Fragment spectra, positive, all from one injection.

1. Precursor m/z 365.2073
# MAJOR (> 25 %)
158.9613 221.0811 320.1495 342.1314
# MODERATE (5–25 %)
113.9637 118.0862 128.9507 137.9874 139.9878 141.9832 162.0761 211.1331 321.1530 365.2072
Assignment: Low-mass fragments fit 162.0761 C6H12NO4+, 118.0862 C5H12NO2+.

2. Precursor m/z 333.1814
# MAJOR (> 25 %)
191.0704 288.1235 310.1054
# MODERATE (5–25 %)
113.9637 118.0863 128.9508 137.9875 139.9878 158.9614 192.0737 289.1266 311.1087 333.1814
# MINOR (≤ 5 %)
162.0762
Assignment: Ion C18H25N2O4+, likely [M+H]+ of C18H24N2O4; structure open.

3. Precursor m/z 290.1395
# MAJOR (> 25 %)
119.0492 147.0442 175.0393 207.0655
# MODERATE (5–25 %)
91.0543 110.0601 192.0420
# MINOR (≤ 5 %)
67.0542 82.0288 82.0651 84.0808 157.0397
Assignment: Ion C16H20NO4+, likely [M+H]+ of C16H19NO4; structure open. Class: Cinnamic acids and derivatives.
Annotated peaks: 207.0655 C11H11O4+ loss of C5H9N; 175.0393 C10H7O3+ loss of C6H13NO; 147.0442 C9H7O2+ loss of C7H13NO2; 119.0492 C8H7O+ loss of C8H13NO3; 110.0601 C6H8NO+ loss of C10H12O3; 91.0543 C7H7+ loss of C9H13NO4; 82.0651 C5H8N+; 82.0288 C4H4NO+
Ranked candidates for C16H19NO4 [M+H]+: 0.16 COc1cc(C=CC(=O)N2C=CCCC2)cc(OC)c1O (in silico); 0.84 something else

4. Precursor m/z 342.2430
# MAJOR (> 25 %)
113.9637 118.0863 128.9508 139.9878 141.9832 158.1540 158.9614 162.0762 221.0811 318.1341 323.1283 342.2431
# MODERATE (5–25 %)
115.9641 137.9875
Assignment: Ion formula C22H32NO2+; adduct and structure open. A better scan would help confirm this. Some main peaks are unassigned, so the spectrum may be mixed.

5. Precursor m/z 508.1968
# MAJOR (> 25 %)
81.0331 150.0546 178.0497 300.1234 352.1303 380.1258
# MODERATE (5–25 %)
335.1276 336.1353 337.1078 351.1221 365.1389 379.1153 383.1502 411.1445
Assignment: Low-mass fragments fit 81.0331 C5H5O+.

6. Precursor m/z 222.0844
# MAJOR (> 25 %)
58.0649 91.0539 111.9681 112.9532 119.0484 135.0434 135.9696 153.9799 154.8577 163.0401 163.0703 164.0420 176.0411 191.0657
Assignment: Ion formula C12H13O4+; adduct and structure open. What was isolated is the M+1 isotope of that ion.

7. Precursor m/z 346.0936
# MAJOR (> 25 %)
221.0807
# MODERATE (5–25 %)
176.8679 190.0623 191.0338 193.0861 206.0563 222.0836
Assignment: Tentative formulas, best first: C17H16NO7+ 0.21.

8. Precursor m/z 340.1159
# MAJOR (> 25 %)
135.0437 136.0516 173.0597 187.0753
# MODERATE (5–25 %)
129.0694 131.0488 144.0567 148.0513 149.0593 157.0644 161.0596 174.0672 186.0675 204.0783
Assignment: Tentative formulas, best first: C12H23NO8P+ 0.53. Assuming C12H23NO8P+: fragments: 204.0783 C8H15NO3P+, 173.0597 C11H9O2+, 161.0596 C10H9O2+, 157.0644 C11H9O+, 149.0593 C9H9O2+, 135.0437 C8H7O2+, 131.0488 C9H7O+, 129.0694 C10H9+.

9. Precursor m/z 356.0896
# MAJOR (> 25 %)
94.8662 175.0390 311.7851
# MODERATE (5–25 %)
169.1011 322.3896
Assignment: Tentative formulas, best first: C15H19NO7P+ 0.26. Low-mass fragments fit 169.1011 C13H13+.

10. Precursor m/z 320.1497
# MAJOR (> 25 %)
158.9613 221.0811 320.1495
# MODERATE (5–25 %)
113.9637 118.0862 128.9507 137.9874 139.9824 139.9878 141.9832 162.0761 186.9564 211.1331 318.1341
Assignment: Best ion formula, uncertain: C17H22NO5+.

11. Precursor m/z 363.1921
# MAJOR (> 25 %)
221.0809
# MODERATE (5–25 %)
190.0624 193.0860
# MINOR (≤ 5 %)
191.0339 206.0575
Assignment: Tentatively COc1cc(C=CC(=O)NCCCN2CCCC2=O)cc(OC)c1OC (C19H26N2O5, [M+H]+). Class: Cinnamic acids and derivatives.
Annotated peaks: 221.0809 C12H13O4+ loss of C7H14N2O; 193.0860 C11H13O3+ loss of C8H14N2O2; 190.0624 C11H10O3+•
Ranked candidates for C19H26N2O5 [M+H]+: 0.68 COc1cc(C=CC(=O)NCCCN2CCCC2=O)cc(OC)c1OC; 0.03 COc1cc(C=CC(=O)N2CCC(N(C)C)CC2=O)cc(OC)c1OC; 0.29 something else

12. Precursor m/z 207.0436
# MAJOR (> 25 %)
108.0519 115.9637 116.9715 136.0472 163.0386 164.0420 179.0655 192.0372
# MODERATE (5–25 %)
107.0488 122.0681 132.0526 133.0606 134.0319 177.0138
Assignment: Unknown.

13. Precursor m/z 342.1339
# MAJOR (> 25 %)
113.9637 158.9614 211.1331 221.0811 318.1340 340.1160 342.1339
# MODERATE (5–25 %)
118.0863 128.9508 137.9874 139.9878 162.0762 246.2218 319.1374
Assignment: Best ion formula, uncertain: C19H20NO5+.

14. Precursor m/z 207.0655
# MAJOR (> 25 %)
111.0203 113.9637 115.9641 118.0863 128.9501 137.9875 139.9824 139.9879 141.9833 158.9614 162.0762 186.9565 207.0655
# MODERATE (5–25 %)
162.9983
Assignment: Low-mass fragments fit 118.0863 C5H12NO2+.

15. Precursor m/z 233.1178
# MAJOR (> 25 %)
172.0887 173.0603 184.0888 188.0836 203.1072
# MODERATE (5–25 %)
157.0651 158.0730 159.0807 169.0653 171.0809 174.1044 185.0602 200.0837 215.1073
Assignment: Ion C14H17O3+, likely [M+H]+ of C14H16O3; structure open.
Annotated peaks: 200.0837 C13H12O2+•; 188.0836 C12H12O2+•; 185.0602 C12H9O2+ loss of C2H8O; 184.0888 C13H12O+•; 174.1044 C12H14O+•; 173.0603 C11H9O2+ loss of C3H8O; 172.0887 C12H12O+•; 171.0809 C12H11O+ loss of C2H6O2; 169.0653 C12H9O+ loss of C2H8O2; 159.0807 C11H11O+ loss of C3H6O2; 158.0730 C11H10O+•; 157.0651 C11H9O+ loss of C3H8O2

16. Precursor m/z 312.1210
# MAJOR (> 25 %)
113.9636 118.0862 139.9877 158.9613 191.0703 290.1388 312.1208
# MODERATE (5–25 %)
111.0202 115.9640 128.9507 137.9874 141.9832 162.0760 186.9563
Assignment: Best ion formula, uncertain: C16H19NNaO4+. A better scan would help confirm this. Some main peaks are unassigned, so the spectrum may be mixed.

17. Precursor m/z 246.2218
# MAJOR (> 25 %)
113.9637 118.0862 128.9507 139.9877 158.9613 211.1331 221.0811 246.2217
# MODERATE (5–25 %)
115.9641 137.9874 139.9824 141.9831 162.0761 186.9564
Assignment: Not annotated.

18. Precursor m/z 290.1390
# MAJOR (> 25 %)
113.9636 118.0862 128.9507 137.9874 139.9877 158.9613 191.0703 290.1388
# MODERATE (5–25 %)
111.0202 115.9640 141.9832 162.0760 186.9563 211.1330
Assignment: Best ion formula, uncertain: C16H20NO4+. Another ion of the same compound would help confirm this. Some main peaks are unassigned, so the spectrum may be mixed.

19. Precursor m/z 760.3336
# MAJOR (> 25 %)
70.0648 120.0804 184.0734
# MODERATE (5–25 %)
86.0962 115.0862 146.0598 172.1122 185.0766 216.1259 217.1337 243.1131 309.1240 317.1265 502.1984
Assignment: Low-mass fragments fit 172.1122 C12H14N+, 120.0804 C8H10N+, 115.0862 C5H11N2O+, 86.0962 C5H12N+, 70.0648 C4H8N+. Often a marker: 120.0804 (phenylalanine immonium), 70.0648 (proline immonium); isomers are possible.

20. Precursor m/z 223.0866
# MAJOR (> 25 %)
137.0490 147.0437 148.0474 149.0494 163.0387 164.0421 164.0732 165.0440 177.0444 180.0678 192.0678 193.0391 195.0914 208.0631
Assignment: Mass differences fit CO to 195.0914, C2H6O to 177.0444.

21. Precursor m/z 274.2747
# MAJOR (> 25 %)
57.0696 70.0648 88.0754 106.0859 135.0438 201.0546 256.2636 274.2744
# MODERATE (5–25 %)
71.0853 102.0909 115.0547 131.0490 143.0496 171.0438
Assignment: Ion formula C16H36NO2+; adduct and structure open. Class: Fatty Acyls.
Annotated peaks: 274.2744 C16H36NO2+ (precursor); 256.2636 C16H34NO+ loss of H2O; 71.0853 C5H11+; 57.0696 C4H9+

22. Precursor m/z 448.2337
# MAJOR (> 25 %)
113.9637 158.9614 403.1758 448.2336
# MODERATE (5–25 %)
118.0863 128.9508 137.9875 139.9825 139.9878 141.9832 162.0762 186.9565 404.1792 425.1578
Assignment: Ion formula C24H34NO7+; adduct and structure open. A better scan would help confirm this.

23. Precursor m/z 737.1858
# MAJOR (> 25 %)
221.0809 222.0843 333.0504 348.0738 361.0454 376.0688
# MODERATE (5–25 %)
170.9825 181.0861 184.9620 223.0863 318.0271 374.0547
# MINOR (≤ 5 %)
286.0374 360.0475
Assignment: Best ion formula, uncertain: C34H38ClO16+.
Annotated peaks: 376.0688 C19H17ClO6+•; 361.0454 C18H14ClO6+; 221.0809 C12H13O4+; 181.0861 C10H13O3+

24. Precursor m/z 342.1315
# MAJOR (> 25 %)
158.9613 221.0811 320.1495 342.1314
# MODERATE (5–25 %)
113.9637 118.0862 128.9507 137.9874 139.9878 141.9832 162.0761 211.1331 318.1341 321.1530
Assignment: Ion formula C17H21NNaO5+; adduct and structure open. A better scan would help confirm this. Some main peaks are unassigned, so the spectrum may be mixed.

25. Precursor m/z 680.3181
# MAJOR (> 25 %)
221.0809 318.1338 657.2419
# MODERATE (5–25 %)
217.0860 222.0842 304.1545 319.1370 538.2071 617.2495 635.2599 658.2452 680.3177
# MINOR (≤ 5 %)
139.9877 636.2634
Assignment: Tentative formulas, best first: C36H46N3O10+ 0.09.

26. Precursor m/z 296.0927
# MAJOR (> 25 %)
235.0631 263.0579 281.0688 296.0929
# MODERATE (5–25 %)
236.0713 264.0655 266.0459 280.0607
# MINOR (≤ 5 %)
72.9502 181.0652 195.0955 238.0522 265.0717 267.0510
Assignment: Tentatively Piperolactam D, COc1c(OC)c(O)c2c3c(cc4ccccc42)NC(=O)c13 or a related isomer (C17H13NO4, [M+H]+).
Annotated peaks: 296.0929 C17H14NO4+ (precursor); 280.0607 C16H10NO4+ loss of CH4; 264.0655 C16H10NO3+ loss of CH4O; 263.0579 C16H9NO3+•; 235.0631 C15H9NO2+•

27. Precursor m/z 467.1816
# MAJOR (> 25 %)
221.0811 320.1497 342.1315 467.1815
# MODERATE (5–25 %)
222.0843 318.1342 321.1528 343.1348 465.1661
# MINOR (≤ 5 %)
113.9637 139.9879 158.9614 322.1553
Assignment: Ion formula C25H27N2O7+; adduct and structure open. A better scan would help confirm this.

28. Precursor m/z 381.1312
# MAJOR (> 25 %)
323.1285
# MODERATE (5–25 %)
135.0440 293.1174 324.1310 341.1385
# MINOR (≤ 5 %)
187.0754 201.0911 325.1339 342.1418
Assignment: Best ion formula, uncertain: C20H22NaO6+.

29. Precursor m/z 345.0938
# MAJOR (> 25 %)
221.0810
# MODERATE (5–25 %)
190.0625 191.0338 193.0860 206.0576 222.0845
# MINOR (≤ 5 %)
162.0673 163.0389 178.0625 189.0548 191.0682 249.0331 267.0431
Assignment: Tentative formulas, best first: C14H21N2O4S2+ 0.22.
